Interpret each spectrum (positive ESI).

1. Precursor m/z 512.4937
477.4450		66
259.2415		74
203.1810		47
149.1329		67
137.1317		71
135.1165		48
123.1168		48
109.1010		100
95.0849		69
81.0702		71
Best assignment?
Small ions: 149.1329 C11H17+. No confident formula. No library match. RT 18.0 min.

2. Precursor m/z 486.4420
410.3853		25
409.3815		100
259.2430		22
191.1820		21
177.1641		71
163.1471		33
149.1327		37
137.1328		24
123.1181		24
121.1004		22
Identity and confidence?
Small ions: 149.1327 C11H17+, 137.1328 C10H17+, 123.1181 C9H15+. Tentative formulas, best first: C31H56N3O+, score 0.25. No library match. RT 18.1 min.

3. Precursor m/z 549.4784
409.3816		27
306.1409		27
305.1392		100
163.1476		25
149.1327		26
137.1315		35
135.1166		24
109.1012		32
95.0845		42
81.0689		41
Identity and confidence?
Small ions: 149.1327 C11H17+. No confident formula. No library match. RT 18.2 min.

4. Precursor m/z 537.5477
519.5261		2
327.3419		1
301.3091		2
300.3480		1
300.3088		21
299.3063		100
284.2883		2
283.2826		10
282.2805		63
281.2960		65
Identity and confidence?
Tentative formulas, best first: C33H69N4O+, score 0.16. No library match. RT 18.4 min.

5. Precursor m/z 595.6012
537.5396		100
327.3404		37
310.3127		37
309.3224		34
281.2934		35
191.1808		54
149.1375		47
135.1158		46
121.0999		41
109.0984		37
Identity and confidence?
Small ions: 149.1375 C5H17N4O+. No confident formula. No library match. RT 18.4 min.

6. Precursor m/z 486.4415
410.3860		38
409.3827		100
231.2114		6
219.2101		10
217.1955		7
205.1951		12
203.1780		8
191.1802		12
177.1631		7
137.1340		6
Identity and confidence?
Small ions: 137.1340 C10H17+. Tentative formulas, best first: C31H56N3O+, score 0.28. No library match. RT 18.7 min.

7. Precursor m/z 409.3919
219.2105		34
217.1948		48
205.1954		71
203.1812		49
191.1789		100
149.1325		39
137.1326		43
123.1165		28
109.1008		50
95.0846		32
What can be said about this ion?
No confident formula. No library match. RT 18.7 min.

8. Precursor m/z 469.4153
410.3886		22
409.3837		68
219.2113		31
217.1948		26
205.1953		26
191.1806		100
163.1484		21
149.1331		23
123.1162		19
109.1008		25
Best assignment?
Small ions: 163.1484 C12H19+, 149.1331 C11H17+. No confident formula. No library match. RT 18.8 min.

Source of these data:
Species: Euphorbia horrida
MS platform: Maxis II q-TOF
Preparation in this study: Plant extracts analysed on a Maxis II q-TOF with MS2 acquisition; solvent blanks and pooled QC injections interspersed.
Material: stem
Data set: Various plant parts
Keywords: Euphorbia, LC-MS
